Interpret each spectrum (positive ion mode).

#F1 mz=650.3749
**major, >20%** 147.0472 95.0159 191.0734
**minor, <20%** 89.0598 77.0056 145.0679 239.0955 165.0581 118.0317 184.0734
Fragments with one fitting formula: 89.0598 C4H9O2+. Retention time: 7.3 min.

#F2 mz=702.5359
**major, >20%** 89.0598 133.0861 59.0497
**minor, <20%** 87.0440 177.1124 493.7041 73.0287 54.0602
Tentative composition C35H76NO12+. Retention time: 7.3 min.
Peak assignments: 59.0497 = C3H7O+ | 73.0287 = C3H5O2+ | 87.0440 = C4H7O2+ | 89.0598 = C4H9O2+ | 133.0861 = C6H13O3+ | 177.1124 = C8H17O4+
Possible structures for C35H72O12 [M+NH4]+ (probability): CCCCCCCCCCCCCOCCOCCOCCOCCOCCOCCOCCOCCOCCOCCOCCO (41%) | not listed (59%)

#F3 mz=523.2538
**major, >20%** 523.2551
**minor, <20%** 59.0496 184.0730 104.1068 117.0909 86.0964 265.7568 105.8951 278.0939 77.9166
Fragments with one fitting formula: 117.0909 C6H13O2+, 104.1068 C5H14NO+, 86.0964 C5H12N+, 59.0496 C3H7O+. Retention time: 7.4 min.

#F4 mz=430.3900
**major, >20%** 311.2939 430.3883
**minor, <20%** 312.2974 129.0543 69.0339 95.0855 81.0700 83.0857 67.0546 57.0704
Tentatively bis(2-hydroxyethyl)-methyl-(2-octadecanoyloxyethyl)azanium, CCCCCCCCCCCCCCCCCC(=O)OCC[N+](C)(CCO)CCO or a related isomer (C25H52NO4, [M]+). Retention time: 7.5 min.
Peak assignments: 69.0339 = C4H5O+ | 81.0700 = C6H9+ | 83.0857 = C6H11+ | 95.0855 = C7H11+ | 129.0543 = C6H9O3+ | 311.2939 = C20H39O2+ | 430.3883 = C25H52NO4+ (precursor)
Possible structures (probability): bis(2-hydroxyethyl)-methyl-(2-octadecanoyloxyethyl)azanium, CCCCCCCCCCCCCCCCCC(=O)OCC[N+](C)(CCO)CCO as [M]+ (58%) | 2-(2-prop-2-enoxyethoxy)ethyl octadecanoate, C=CCOCCOCCOC(=O)CCCCCCCCCCCCCCCCC as [M+NH4]+ (4%) | 2-[2-[2-(methylamino)ethoxy]ethoxy]ethyl octadecanoate, CCCCCCCCCCCCCCCCCC(=O)OCCOCCOCCNC as [M+H]+ (3%) | not listed (35%)

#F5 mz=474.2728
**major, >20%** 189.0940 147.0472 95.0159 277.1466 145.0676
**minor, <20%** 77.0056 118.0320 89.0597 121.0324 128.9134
Ranked ion formulas (unconfirmed): C20H44NO9S+ (score 0.08, explains 78%). Fragments with one fitting formula: 89.0597 C4H9O2+. Retention time: 7.4 min.

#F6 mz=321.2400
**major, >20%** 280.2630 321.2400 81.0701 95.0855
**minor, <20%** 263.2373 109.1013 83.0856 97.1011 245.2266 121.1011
Tentative composition C18H34NaO3+. Another ion of the same compound would help confirm this. Retention time: 7.5 min.

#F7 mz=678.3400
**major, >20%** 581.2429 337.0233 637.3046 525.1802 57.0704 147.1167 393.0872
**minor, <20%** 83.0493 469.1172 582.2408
Fragments with one fitting formula: 147.1167 C11H15+, 83.0493 C5H7O+, 57.0704 C4H9+. Retention time: 8.1 min.

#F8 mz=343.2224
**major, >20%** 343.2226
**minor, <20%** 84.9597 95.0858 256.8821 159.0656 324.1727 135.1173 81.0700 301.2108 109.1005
Neutral losses: C2H2O to 301.2108. Fragments with one fitting formula: 159.0656 C7H11O4+, 135.1173 C10H15+, 95.0858 C7H11+, 81.0700 C6H9+. Retention time: 7.5 min.

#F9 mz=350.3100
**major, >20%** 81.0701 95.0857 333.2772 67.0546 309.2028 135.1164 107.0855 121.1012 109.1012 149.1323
Fragments with one fitting formula: 149.1323 C11H17+, 135.1164 C10H15+, 121.1012 C9H13+, 109.1012 C8H13+, 107.0855 C8H11+, 95.0857 C7H11+, 81.0701 C6H9+, 67.0546 C5H7+. Retention time: 7.2 min.

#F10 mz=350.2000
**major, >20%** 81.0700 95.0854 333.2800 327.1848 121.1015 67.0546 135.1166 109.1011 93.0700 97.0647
Fragments with one fitting formula: 135.1166 C10H15+, 121.1015 C9H13+, 109.1011 C8H13+, 97.0647 C6H9O+, 95.0854 C7H11+, 93.0700 C7H9+, 81.0700 C6H9+, 67.0546 C5H7+. Retention time: 7.2 min.

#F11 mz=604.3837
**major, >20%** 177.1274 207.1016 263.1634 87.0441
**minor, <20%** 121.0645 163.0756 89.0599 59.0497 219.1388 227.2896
[M+NH4]+ of C34H50O8, probably Cc1cc(CCC(=O)OCCOCCOCCOC(=O)CCc2cc(C)c(O)c(C(C)(C)C)c2)cc(C(C)(C)C)c1O. Retention time: 7.3 min.
Peak assignments: 59.0497 = C3H7O+ | 87.0441 = C4H7O2+ | 121.0645 = C8H9O+ | 163.0756 = C10H11O2+ | 177.1274 = C12H17O+ | 207.1016 = C12H15O3+ | 219.1388 = C14H19O2+ | 263.1634 = C16H23O3+
Possible structures for C34H50O8 [M+NH4]+ (probability): Cc1cc(CCC(=O)OCCOCCOCCOC(=O)CCc2cc(C)c(O)c(C(C)(C)C)c2)cc(C(C)(C)C)c1O (84%) | not listed (16%)

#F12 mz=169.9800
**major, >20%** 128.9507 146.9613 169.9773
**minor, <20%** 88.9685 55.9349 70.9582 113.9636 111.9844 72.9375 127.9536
Reads as inorganic or metal-containing ion. Retention time: 7.3 min.

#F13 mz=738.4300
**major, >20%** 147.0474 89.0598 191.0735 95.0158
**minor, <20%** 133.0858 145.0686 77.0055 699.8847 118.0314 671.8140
Fragments with one fitting formula: 133.0858 C6H13O3+, 89.0598 C4H9O2+. Retention time: 7.2 min.

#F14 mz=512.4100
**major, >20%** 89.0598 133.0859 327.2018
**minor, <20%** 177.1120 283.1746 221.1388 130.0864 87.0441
Fragments with one fitting formula: 133.0859 C6H13O3+, 89.0598 C4H9O2+. Retention time: 7.0 min.

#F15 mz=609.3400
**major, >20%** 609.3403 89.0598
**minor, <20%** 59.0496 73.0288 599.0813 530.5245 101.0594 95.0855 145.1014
[M+Na]+ of C34H50O8; best candidate, uncertain: Cc1cc(CCC(=O)OCCOCCOCCOC(=O)CCc2cc(C)c(O)c(C(C)(C)C)c2)cc(C(C)(C)C)c1O. Another ion of the same compound would help confirm this. Retention time: 7.2 min.
Peak assignments: 59.0496 = C3H7O+ | 73.0288 = C3H5O2+ | 95.0855 = C7H11+ | 101.0594 = C5H9O2+ | 145.1014 = C11H13+ | 609.3403 = C34H50NaO8+ (precursor)

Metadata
Source: Mus musculus
Instrument: Q Exactive
Run details: method: C18 reverse phase, positive mode, Q Exactive; strain: C57BL/6N; material: serum; extract: methanol-water (4:1)
Project: ONR Primary - plasma
